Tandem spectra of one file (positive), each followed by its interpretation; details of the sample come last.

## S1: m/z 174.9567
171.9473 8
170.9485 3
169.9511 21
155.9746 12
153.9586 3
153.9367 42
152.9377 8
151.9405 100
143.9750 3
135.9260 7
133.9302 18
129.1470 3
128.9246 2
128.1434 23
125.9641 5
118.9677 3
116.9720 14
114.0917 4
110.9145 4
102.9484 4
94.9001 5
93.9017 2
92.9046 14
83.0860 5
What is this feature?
Reads as inorganic or metal-containing ion. (p = 0.80). RT = 10.9 min

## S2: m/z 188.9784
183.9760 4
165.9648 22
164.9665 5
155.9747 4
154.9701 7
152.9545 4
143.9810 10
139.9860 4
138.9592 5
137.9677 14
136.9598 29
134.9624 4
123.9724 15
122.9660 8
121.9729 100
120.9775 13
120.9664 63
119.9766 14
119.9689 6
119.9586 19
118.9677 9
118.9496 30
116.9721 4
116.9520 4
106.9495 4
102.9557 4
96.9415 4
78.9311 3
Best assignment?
Reads as inorganic or metal-containing ion. (p = 0.80). RT = 10.9 min

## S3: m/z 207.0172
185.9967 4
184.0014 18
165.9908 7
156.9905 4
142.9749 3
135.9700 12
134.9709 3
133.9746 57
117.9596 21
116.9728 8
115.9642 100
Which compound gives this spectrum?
Reads as inorganic or metal-containing ion. (p = 0.80). RT = 10.9 min

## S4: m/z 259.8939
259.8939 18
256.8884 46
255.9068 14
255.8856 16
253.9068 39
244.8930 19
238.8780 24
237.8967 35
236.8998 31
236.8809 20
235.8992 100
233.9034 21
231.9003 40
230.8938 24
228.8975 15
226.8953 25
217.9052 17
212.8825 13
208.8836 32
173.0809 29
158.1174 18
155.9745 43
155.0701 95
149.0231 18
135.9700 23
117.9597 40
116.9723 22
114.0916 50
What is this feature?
Reads as inorganic or metal-containing ion. (p = 0.80). RT = 11.0 min

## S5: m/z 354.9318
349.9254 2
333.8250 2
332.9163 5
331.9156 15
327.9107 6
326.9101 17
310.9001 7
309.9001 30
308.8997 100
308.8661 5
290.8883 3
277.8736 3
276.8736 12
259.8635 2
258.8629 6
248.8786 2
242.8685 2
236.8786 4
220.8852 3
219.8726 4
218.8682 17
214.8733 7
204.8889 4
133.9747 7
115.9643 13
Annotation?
Reads as inorganic or metal-containing ion. (p = 0.80). RT = 10.9 min

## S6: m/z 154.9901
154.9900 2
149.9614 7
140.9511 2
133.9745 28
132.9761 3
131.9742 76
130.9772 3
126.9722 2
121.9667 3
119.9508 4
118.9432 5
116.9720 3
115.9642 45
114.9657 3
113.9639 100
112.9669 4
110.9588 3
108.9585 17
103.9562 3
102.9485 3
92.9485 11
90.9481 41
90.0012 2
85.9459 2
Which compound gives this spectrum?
Reads as inorganic or metal-containing ion. (p = 0.80). RT = 11.0 min

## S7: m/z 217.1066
217.1065 79 C10H17O5+ precursor
199.0962 8 C10H15O4+ (loss of H2O)
174.0866 7
173.0808 76
172.1331 16
171.9474 11
156.0736 10
155.9767 5
155.0702 100
153.9369 41
152.9406 5
147.0672 4
135.9700 7
135.9282 7
131.9762 9
129.0547 30 C6H9O3+ (loss of C4H8O2)
127.0770 5 C7H11O2+ (loss of C3H6O3)
126.1278 5
118.9689 4
117.9598 12
116.9733 4
115.9657 4
114.0927 4
113.9640 9
111.0443 50 C6H7O2+
101.0600 14 C5H9O2+
89.0602 11 C4H9O2+
83.0497 14 C5H7O+
Identity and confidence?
Ion formula probably C10H17O5+. (p = 0.73). RT = 10.9 min

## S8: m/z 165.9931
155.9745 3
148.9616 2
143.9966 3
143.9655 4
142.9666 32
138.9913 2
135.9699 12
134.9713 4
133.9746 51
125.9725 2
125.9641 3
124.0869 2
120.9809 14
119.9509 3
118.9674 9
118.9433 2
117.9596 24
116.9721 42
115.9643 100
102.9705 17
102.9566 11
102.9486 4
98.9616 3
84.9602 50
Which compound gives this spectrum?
Reads as inorganic or metal-containing ion. (p = 0.80). RT = 10.9 min

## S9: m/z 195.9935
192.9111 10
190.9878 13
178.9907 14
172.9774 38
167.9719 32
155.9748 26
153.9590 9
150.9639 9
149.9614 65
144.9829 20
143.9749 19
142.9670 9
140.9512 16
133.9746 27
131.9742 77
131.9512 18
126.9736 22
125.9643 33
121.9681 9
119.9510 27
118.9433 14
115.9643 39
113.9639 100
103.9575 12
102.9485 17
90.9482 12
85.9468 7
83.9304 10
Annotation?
Reads as inorganic or metal-containing ion. (p = 0.80). RT = 11.0 min

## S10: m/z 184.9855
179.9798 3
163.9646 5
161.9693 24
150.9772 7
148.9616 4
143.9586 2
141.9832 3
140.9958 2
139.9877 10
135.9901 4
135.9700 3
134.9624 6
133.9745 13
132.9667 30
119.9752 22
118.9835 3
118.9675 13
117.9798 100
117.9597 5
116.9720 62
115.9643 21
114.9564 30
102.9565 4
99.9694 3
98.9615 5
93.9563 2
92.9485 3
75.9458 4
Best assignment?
Reads as inorganic or metal-containing ion. (p = 0.80). RT = 10.9 min

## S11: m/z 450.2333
435.2116 3
434.2099 21
433.2065 80 C20H33O10+ (loss of NH3)
390.1843 3
389.1801 9 C18H29O9+ (loss of C2H7NO)
345.1536 2
261.1335 2
217.1069 18 C10H17O5+
199.0966 2
174.0843 2
173.0808 22
156.0735 11
155.0702 100
129.0547 4 C6H9O3+
127.0755 4
111.0443 10 C6H7O2+
83.0498 4 C5H7O+
Which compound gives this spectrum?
[M+NH4]+ of C20H32O10, probably 1,4,7,14,17,20-hexaoxacyclohexacosane-8,13,21,26-tetrone, O=C1CCCCC(=O)OCCOCCOC(=O)CCCCC(=O)OCCOCCO1. Class: Carboxylic acids and derivatives. (p = 0.74). RT = 11.0 min.
Structure candidates for C20H32O10 [M+NH4]+, most likely first: 1,4,7,14,17,20-hexaoxacyclohexacosane-8,13,21,26-tetrone, O=C1CCCCC(=O)OCCOCCOC(=O)CCCCC(=O)OCCOCCO1 (74%); other (26%)

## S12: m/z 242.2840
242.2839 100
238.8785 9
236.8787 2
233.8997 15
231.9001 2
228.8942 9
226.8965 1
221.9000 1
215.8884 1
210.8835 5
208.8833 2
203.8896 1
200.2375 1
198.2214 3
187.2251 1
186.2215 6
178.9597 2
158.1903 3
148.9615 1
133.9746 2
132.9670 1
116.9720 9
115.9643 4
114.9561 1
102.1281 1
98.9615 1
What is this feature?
Ion formula probably C16H36N+. RT = 10.9 min

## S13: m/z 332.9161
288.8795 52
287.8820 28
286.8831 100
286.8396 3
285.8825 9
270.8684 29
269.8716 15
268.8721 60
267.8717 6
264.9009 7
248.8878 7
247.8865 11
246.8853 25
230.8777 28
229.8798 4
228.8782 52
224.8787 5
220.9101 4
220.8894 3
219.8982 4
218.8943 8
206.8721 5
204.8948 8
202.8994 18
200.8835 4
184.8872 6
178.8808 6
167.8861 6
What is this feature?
Reads as inorganic or metal-containing ion. (p = 0.80). RT = 11.0 min

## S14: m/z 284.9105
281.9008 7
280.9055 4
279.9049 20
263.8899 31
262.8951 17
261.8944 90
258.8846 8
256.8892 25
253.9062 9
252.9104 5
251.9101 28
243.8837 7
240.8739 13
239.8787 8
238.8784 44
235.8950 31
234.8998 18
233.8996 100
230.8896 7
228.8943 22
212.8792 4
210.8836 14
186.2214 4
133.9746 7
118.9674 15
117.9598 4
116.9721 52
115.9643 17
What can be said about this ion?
Reads as inorganic or metal-containing ion. (p = 0.80). RT = 10.9 min

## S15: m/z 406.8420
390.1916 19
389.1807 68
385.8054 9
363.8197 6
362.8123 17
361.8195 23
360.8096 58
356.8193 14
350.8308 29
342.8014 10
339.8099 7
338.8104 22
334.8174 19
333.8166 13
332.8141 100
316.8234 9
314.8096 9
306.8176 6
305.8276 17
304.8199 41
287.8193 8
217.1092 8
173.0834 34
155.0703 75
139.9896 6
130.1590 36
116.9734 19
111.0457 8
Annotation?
Neutral losses: CH3NO to 361.8195. By mass alone: 130.1590 C8H20N+. No formula scored well. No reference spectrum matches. RT = 10.9 min

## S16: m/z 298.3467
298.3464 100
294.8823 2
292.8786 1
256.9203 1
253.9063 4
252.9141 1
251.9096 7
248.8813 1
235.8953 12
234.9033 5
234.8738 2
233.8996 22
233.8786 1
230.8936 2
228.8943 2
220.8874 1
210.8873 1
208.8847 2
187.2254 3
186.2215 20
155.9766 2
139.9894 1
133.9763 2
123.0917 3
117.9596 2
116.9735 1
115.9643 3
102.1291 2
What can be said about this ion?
Ion formula probably C20H44N+. RT = 10.9 min

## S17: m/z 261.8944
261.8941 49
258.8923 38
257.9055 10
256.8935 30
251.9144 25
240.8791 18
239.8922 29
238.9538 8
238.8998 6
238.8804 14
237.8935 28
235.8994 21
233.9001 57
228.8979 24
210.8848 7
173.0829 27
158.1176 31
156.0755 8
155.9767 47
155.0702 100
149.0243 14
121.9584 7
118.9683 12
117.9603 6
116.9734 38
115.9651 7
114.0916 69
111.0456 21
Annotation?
Reads as inorganic or metal-containing ion. This scan alone may not settle the call. (p = 0.78). RT = 10.9 min

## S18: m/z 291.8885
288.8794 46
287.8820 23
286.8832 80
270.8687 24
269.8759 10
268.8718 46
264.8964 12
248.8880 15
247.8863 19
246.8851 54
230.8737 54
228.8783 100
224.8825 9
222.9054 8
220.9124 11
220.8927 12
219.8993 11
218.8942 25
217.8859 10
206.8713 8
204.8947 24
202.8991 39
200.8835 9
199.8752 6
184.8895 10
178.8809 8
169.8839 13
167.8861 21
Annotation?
Reads as inorganic or metal-containing ion. (p = 0.80). RT = 11.0 min

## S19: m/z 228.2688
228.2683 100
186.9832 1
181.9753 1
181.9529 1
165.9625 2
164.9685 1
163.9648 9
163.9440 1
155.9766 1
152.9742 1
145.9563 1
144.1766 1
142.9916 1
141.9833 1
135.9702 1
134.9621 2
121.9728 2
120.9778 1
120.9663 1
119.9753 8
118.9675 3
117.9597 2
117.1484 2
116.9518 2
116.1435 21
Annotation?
Ion formula probably C15H34N+. This scan alone may not settle the call. RT = 10.9 min

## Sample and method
Organism: Homo sapiens
Acquired on: Q Exactive
Preparation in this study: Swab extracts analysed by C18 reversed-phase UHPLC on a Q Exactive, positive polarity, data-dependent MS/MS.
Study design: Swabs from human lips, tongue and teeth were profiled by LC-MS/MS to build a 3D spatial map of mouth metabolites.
Method: C18 RP-UHPLC, Q Exactive, positive mode
Material: mouth swab
Title: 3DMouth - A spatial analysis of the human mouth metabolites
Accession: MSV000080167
